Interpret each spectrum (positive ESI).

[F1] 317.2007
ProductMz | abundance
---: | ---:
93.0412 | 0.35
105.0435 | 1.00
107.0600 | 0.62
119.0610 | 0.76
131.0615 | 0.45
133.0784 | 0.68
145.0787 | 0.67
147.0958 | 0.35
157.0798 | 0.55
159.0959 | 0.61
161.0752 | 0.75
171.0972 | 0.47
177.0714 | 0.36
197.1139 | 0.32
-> Low-mass fragments fit 107.0600 C6H7N2+. Retention time: 485 s.

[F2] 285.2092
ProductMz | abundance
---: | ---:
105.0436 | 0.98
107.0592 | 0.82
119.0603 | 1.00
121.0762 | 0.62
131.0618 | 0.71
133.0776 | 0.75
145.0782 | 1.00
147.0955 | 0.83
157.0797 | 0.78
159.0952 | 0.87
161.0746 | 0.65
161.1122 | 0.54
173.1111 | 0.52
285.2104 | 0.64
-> Low-mass fragments fit 119.0603 C7H7N2+. Retention time: 485 s.

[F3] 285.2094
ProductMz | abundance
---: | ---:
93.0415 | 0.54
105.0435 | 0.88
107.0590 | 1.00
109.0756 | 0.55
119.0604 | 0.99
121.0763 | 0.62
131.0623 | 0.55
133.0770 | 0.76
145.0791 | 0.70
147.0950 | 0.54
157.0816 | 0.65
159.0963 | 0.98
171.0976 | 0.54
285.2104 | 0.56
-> Low-mass fragments fit 119.0604 C7H7N2+, 109.0756 C6H9N2+. Retention time: 486 s.

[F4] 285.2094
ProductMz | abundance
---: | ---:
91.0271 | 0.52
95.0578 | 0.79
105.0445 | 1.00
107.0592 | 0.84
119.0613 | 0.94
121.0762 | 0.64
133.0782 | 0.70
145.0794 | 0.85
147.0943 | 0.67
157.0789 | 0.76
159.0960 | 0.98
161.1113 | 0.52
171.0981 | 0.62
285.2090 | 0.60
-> Unknown. Retention time: 488 s.

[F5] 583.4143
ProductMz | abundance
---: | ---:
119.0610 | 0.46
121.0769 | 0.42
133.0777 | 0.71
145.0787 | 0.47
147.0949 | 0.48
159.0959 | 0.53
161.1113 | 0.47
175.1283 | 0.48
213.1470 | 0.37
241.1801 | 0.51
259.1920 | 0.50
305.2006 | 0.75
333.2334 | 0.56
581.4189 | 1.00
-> No confident match or formula. Retention time: 490 s.

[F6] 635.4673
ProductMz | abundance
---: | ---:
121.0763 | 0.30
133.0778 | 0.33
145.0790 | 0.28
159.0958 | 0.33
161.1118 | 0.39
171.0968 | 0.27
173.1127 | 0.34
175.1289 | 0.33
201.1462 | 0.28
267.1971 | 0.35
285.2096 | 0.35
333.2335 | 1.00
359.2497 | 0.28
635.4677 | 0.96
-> Not annotated. Retention time: 491 s.

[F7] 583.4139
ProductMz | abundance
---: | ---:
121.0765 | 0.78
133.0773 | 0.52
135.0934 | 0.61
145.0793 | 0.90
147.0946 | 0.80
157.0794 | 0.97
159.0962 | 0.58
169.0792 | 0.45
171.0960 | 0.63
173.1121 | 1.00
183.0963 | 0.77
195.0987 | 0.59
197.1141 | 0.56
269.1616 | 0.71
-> Not annotated. Retention time: 494 s.

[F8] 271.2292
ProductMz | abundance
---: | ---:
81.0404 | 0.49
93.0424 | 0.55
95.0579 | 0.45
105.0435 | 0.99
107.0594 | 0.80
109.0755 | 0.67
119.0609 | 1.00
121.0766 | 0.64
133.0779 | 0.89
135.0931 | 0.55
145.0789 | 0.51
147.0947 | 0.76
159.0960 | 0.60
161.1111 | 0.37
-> Unassigned. Retention time: 496 s.

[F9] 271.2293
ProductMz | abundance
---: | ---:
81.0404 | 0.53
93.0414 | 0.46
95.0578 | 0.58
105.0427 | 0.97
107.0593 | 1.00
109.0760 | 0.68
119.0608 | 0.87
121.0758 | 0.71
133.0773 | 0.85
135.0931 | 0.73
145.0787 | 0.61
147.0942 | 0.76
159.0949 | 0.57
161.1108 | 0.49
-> No annotation. Retention time: 503 s.

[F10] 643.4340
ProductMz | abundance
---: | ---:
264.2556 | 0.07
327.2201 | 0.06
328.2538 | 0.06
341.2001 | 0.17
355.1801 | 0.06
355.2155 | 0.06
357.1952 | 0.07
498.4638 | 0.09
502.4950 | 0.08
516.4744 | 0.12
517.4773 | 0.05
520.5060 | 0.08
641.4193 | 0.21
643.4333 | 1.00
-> Unassigned. Retention time: 509 s.

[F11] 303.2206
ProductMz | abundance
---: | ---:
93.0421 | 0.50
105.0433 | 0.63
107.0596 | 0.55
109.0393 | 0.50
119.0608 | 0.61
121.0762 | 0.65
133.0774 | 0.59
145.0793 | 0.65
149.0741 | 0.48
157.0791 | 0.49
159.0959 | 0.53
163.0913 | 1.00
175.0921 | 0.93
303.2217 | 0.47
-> No confident match or formula. Retention time: 510 s.

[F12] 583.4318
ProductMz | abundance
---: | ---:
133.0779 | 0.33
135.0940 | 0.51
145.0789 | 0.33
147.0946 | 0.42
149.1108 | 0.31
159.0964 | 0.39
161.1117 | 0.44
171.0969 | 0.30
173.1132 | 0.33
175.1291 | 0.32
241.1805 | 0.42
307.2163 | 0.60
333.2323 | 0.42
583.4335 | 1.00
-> Unassigned. Retention time: 510 s.

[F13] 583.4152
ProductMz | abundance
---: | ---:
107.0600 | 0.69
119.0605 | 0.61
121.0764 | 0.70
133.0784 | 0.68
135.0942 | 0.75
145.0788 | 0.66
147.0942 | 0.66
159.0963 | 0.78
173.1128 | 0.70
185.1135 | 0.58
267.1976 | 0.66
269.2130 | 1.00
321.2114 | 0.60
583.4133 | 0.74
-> Low-mass fragments fit 119.0605 C7H7N2+, 107.0600 C6H7N2+. Retention time: 514 s.

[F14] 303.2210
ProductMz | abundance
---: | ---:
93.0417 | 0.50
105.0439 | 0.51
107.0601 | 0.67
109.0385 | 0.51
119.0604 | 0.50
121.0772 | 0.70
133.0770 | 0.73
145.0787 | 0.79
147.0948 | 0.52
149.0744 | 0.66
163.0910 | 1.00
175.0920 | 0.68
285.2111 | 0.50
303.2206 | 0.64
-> Losses from the precursor: H2O to 285.2111. Retention time: 514 s.

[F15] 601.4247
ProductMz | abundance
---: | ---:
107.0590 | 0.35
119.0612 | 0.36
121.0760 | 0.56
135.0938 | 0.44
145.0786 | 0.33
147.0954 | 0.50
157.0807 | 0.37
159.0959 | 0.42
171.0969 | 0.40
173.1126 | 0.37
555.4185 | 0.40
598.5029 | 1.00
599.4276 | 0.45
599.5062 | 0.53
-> Losses from the precursor: CH2O2 to 555.4185. Retention time: 516 s.

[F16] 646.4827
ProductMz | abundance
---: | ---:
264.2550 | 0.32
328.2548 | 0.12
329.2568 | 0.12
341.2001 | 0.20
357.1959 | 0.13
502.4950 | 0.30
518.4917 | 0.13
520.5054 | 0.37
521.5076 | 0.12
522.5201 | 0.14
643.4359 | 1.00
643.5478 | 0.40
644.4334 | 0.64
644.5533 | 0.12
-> Not annotated. Retention time: 516 s.

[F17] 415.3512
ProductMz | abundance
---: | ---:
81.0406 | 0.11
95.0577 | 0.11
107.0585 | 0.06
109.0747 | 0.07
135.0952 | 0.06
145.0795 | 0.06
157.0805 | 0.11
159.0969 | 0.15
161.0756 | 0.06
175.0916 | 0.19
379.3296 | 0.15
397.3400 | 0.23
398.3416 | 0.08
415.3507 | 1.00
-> Losses from the precursor: H2O to 397.3400, 2 H2O to 379.3296. Retention time: 516 s.

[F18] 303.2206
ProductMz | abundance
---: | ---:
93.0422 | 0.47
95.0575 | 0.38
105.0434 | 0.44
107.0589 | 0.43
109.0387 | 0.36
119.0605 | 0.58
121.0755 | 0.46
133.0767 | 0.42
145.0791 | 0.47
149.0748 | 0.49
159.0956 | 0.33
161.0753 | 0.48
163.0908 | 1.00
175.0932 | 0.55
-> Not annotated. Retention time: 518 s.

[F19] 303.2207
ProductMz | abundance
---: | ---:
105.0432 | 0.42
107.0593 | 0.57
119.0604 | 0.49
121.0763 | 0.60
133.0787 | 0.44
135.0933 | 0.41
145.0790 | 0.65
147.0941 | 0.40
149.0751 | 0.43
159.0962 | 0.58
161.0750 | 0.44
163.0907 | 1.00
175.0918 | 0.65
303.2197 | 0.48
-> Not annotated. Retention time: 519 s.

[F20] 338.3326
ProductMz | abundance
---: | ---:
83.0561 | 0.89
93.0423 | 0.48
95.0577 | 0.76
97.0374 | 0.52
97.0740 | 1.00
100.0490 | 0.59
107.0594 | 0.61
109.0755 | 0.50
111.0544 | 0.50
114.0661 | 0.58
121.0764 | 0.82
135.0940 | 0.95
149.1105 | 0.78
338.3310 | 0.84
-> Low-mass fragments fit 114.0661 C4H8N3O+, 109.0755 C6H9N2+. Retention time: 521 s.

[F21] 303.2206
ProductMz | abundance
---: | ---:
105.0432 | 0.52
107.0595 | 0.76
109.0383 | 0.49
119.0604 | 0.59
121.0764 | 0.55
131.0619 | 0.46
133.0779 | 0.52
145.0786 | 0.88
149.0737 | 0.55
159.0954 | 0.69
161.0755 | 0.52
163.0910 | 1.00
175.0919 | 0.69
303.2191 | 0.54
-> Not annotated. Retention time: 523 s.

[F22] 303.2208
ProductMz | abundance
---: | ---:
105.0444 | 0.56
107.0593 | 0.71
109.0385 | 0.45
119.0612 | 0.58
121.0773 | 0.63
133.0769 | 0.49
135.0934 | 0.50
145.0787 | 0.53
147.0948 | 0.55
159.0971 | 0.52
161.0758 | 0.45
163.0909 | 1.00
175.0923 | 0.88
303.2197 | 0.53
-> Unknown. Retention time: 527 s.

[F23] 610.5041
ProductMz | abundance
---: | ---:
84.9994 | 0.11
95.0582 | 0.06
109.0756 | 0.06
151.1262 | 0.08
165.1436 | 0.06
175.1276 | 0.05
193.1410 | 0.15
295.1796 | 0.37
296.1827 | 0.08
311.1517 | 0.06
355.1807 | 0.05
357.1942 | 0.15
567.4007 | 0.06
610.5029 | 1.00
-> Low-mass fragments fit 109.0756 C6H9N2+. Retention time: 529 s.

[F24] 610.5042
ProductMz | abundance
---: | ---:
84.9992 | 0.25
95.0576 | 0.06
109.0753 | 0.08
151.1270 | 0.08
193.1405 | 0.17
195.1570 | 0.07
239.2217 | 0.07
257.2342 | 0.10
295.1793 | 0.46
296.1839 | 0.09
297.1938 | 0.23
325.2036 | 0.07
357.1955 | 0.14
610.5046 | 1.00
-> No confident match or formula. Retention time: 530 s.

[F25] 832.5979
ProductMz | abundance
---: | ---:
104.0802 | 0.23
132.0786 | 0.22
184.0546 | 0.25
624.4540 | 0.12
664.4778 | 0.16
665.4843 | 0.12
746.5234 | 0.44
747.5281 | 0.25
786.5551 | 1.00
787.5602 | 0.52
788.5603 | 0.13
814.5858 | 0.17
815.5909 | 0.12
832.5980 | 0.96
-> Losses from the precursor: H2O to 814.5858, C2H6O to 786.5551. Retention time: 532 s.

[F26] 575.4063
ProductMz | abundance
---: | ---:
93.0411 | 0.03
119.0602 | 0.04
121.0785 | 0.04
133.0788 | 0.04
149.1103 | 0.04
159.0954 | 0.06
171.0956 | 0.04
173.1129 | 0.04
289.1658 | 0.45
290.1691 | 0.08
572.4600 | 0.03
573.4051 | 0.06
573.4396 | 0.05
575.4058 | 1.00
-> Low-mass fragments fit 119.0602 C7H7N2+. Retention time: 542 s.

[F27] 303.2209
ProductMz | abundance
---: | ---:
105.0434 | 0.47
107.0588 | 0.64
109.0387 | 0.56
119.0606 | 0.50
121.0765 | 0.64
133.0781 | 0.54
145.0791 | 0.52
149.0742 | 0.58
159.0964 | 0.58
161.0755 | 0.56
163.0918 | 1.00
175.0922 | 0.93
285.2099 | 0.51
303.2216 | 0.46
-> Losses from the precursor: H2O to 285.2099. Retention time: 544 s.

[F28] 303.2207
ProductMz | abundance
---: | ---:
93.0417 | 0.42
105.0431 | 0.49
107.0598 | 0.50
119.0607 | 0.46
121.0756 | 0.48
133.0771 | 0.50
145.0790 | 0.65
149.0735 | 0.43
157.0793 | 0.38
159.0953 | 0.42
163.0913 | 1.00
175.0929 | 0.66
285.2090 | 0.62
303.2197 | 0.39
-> Losses from the precursor: H2O to 285.2090. Retention time: 546 s.

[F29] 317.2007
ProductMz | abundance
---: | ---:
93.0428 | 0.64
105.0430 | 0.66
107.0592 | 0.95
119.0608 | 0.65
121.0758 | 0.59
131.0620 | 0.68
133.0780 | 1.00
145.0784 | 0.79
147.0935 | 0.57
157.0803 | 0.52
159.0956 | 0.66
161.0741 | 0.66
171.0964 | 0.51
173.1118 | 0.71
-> Low-mass fragments fit 119.0608 C7H7N2+. Retention time: 546 s.

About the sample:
Sample origin: Lobophytum sp.
Instrument: maXis
Study design: Extracts of soft corals of the genus Lobophytum collected at Sabang Island were profiled by LC-MS/MS for diterpenes (cembranoids) and analysed by molecular networking.
Material: soft coral extract
Data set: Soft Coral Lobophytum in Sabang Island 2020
Tags: Soft Coral, Diterpene, Cembranoids
Repository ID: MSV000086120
